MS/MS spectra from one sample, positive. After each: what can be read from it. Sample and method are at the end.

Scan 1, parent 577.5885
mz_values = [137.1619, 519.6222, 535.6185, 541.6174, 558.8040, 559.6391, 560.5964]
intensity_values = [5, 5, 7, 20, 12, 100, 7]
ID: Tentative composition C39H77O2+. A better scan would help confirm this. Observed at 65.5 min.

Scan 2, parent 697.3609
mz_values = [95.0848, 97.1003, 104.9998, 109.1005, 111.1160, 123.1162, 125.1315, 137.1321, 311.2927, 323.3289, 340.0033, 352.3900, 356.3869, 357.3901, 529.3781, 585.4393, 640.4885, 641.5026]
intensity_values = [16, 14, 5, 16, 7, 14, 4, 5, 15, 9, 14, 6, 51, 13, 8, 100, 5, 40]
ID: Low-mass fragments fit 123.1162 C9H15+, 111.1160 C8H15+, 109.1005 C8H13+, 97.1003 C7H13+, 95.0848 C7H11+. Observed at 65.8 min.

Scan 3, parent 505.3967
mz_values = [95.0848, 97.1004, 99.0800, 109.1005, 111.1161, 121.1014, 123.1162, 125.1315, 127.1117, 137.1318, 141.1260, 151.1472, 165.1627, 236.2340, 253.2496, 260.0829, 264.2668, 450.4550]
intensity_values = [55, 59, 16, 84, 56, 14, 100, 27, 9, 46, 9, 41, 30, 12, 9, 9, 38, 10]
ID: Tentative formulas, best first: C30H53N2O4+ 0.65. Top candidate: [M+H]+ of C30H52N2O4. Under C30H53N2O4+: fragment formulas: 264.2668 C18H34N+, 165.1627 C12H21+, 151.1472 C11H19+, 141.1260 C9H17O+, 137.1318 C10H17+, 127.1117 C8H15O+, 125.1315 C9H17+, 123.1162 C9H15+, 121.1014 C9H13+, 111.1161 C8H15+, 109.1005 C8H13+, 99.0800 C6H11O+, 97.1004 C7H13+, 95.0848 C7H11+. Observed at 65.9 min.

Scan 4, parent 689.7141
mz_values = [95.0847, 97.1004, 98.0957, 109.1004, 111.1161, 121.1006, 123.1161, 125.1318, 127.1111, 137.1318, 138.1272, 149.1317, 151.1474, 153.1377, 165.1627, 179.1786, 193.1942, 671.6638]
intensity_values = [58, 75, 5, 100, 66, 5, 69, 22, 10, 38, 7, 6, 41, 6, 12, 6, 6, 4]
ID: Tentative formulas, best first: C47H93O2+ 0.55. Top candidate: [M+H]+ of C47H92O2. Under C47H93O2+: assigned ions: 193.1942 C14H25+, 179.1786 C13H23+, 165.1627 C12H21+, 151.1474 C11H19+, 149.1317 C11H17+, 137.1318 C10H17+, 127.1111 C8H15O+, 125.1318 C9H17+, 123.1161 C9H15+, 121.1006 C9H13+, 111.1161 C8H15+, 109.1004 C8H13+, 97.1004 C7H13+, 95.0847 C7H11+. Observed at 66.2 min.

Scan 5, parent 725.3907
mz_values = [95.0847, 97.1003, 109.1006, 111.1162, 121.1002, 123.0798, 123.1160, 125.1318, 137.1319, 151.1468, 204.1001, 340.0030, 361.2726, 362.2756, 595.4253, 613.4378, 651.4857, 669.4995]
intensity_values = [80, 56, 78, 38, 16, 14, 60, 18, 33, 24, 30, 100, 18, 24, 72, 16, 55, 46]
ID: Low-mass fragments fit 151.1468 C11H19+, 137.1319 C10H17+, 125.1318 C9H17+, 123.1160 C9H15+, 123.0798 C8H11O+, 121.1002 C9H13+, 111.1162 C8H15+, 109.1006 C8H13+, 97.1003 C7H13+, 95.0847 C7H11+. Observed at 66.4 min.

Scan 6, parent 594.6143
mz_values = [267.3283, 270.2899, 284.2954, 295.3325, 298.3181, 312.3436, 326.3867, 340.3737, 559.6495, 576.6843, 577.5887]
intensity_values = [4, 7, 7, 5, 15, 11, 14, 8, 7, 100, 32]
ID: Ion formula C39H80NO2+; adduct and structure open. A better scan would help confirm this. Observed at 65.7 min.

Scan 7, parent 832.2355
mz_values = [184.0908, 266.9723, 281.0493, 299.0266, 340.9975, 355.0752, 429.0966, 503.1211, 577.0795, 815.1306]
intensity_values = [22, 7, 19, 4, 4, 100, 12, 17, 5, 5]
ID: Likely siloxane background ion. A better scan would help confirm this. Estimated probability 0.93. Observed at 66.0 min.

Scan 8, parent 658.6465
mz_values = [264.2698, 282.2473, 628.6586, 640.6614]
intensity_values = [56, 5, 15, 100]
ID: Tentative composition C44H84NO2+. A better scan would help confirm this. Much of the strong signal is not assigned to this ion. Observed at 66.6 min.

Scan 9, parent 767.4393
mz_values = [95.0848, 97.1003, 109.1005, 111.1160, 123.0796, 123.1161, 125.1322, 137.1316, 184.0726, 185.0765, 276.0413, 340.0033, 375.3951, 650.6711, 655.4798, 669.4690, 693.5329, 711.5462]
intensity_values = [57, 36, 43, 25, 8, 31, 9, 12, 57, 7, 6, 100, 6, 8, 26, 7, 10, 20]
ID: Low-mass fragments fit 137.1316 C10H17+, 125.1322 C9H17+, 123.1161 C9H15+, 123.0796 C8H11O+, 111.1160 C8H15+, 109.1005 C8H13+, 97.1003 C7H13+, 95.0848 C7H11+. Observed at 65.9 min.

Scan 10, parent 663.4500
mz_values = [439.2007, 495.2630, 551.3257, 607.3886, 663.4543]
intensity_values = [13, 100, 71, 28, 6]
annotation = ["C26H32O4P+", "C30H40O4P+", "C34H48O4P+", "C38H56O4P+ (C4H8 lost)", "C42H64O4P+ (precursor)"]
ID: [M+H]+ of C42H63O4P; probably Tris(2,4-di-tert-butylphenyl)phosphate, CC(C)(C)c1ccc(OP(=O)(Oc2ccc(C(C)(C)C)cc2C(C)(C)C)Oc2ccc(C(C)(C)C)cc2C(C)(C)C)c(C(C)(C)C)c1 or a near isomer. Likely class: Organic phosphoric acids and derivatives. Estimated probability 0.75. Observed at 65.7 min.
Ranked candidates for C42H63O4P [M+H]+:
  Tris(2,4-di-tert-butylphenyl)phosphate, CC(C)(C)c1ccc(OP(=O)(Oc2ccc(C(C)(C)C)cc2C(C)(C)C)Oc2ccc(C(C)(C)C)cc2C(C)(C)C)c(C(C)(C)C)c1 (0.40)
  tris(3,5-ditert-butylphenyl) phosphate, CC(C)(C)c1cc(OP(=O)(Oc2cc(C(C)(C)C)cc(C(C)(C)C)c2)Oc2cc(C(C)(C)C)cc(C(C)(C)C)c2)cc(C(C)(C)C)c1 (0.04)
  none of these (0.56)

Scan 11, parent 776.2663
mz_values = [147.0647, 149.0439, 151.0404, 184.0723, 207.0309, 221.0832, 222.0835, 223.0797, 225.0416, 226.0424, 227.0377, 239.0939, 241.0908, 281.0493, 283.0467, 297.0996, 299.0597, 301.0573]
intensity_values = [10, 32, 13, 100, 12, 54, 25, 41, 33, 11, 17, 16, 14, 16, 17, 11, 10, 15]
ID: Likely siloxane background ion. A better scan would help confirm this. Estimated probability 0.93. Observed at 66.2 min.

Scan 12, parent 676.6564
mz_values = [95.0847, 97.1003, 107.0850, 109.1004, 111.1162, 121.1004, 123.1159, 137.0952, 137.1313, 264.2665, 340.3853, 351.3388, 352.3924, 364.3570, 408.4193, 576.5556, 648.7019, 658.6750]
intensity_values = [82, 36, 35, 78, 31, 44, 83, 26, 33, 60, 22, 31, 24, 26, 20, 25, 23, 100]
annotation = ["C7H11+", "C7H13+", "C8H11+", "C8H13+", "C8H15+", "C9H13+", "C9H15+", "C9H13O+", "C10H17+", "C18H34N+", "", "", "C24H50N+", "", "C27H54NO+", "", "", ""]
ID: Ion formula C44H86NO3+; adduct and structure open. Estimated probability 1.00. Observed at 66.6 min.

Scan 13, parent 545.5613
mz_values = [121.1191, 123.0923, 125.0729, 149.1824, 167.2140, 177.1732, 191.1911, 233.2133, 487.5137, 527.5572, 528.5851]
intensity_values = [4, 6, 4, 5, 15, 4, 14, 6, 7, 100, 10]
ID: Tentative composition C38H73O+. Another ion of the same compound would help confirm this. Observed at 65.6 min.

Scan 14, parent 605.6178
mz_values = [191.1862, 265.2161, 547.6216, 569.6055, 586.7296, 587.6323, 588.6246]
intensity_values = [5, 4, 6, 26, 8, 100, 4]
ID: Tentative composition C41H81O2+. A better scan would help confirm this. Observed at 66.7 min.

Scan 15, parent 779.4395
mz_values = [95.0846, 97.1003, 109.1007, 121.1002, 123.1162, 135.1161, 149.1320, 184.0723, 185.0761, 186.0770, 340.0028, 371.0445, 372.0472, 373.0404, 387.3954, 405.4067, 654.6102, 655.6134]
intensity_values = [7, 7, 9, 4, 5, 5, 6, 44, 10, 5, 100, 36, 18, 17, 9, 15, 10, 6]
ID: Low-mass fragments fit 149.1320 C11H17+, 123.1162 C9H15+, 109.1007 C8H13+, 97.1003 C7H13+, 95.0846 C7H11+. Observed at 65.4 min.

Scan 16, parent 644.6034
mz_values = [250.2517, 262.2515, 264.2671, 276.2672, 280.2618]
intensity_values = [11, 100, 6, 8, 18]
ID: Tentative formulas, best first: C41H78N3O2+ 0.33. Observed at 66.2 min.

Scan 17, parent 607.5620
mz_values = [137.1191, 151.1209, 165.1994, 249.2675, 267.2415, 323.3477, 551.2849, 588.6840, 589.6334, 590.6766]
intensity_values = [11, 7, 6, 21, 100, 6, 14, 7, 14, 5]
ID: Ion formula C39H75O4+; adduct and structure open. A better scan would help confirm this. Observed at 66.1 min.

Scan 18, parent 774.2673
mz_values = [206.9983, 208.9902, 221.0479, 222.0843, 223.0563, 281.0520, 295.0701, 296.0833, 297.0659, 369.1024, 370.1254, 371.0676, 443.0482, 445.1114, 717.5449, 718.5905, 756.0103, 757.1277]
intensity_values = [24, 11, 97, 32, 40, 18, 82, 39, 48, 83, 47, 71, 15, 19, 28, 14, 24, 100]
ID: Likely siloxane background ion. A better scan would help confirm this. Estimated probability 0.93. Observed at 66.2 min.

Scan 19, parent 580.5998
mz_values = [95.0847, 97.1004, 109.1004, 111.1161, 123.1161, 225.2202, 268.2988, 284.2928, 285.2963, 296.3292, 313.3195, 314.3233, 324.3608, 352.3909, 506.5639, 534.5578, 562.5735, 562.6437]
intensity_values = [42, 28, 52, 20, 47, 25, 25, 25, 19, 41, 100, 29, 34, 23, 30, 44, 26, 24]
annotation = ["C7H11+", "C7H13+", "C8H13+", "C8H15+", "C9H15+", "C15H29O+", "C18H38N+", "C18H38NO+", "", "C20H42N+", "", "", "C22H46N+", "C24H50N+", "C35H72N+ (C3H6O2 lost)", "C36H72NO+ (C2H6O lost)", "", ""]
ID: Tentative composition C38H78NO2+. A better scan would help confirm this. Estimated probability 0.78. Observed at 65.3 min.

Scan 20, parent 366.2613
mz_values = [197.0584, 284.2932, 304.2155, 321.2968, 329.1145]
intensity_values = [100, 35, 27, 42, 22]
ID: Tentative composition C21H36NO4+. Observed at 66.5 min.

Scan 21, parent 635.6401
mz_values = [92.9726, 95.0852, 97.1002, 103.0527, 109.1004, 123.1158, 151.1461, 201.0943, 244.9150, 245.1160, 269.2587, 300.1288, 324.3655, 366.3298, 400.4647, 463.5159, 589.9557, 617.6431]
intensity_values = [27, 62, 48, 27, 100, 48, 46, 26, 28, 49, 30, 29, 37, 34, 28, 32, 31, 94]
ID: Tentative composition C41H83N2O2+. Another ion of the same compound would help confirm this. Observed at 65.9 min.

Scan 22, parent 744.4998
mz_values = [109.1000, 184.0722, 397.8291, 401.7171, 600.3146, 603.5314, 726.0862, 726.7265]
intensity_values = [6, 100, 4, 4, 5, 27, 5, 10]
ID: Tentative formulas, best first: C43H70NO9+ 0.28. Low-mass fragments fit 109.1000 C8H13+. Observed at 65.3 min.

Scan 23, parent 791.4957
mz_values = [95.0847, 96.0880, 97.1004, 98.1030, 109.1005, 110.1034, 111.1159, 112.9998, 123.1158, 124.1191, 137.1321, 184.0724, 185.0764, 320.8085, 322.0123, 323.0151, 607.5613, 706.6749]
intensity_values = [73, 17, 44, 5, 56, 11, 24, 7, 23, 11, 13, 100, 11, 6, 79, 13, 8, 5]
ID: Low-mass fragments fit 137.1321 C10H17+, 123.1158 C9H15+, 111.1159 C8H15+, 109.1005 C8H13+, 97.1004 C7H13+, 95.0847 C7H11+. Observed at 66.1 min.

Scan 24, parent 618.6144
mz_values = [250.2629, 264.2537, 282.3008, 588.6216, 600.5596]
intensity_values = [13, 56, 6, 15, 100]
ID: Ion formula C41H80NO2+; adduct and structure open. A better scan would help confirm this. Much of the strong signal is not assigned to this ion. Observed at 65.8 min.

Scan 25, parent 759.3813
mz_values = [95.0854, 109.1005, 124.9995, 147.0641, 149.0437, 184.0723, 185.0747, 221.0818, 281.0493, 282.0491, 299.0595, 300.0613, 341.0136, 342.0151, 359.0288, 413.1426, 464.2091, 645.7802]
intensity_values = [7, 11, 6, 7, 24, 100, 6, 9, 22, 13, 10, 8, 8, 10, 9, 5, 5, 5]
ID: Low-mass fragments fit 149.0437 C5H9O5+, 109.1005 C8H13+, 95.0854 C7H11+. Observed at 65.5 min.

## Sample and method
Species: Homo sapiens
Acquired on: LTQ Orbitrap Velos
Study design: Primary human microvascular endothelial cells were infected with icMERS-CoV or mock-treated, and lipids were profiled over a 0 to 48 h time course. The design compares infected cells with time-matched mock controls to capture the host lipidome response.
Treatment: mock infection
Material: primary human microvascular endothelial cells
Time: 24 h
Extract: MPLEx chloroform phase (lipids)
Method: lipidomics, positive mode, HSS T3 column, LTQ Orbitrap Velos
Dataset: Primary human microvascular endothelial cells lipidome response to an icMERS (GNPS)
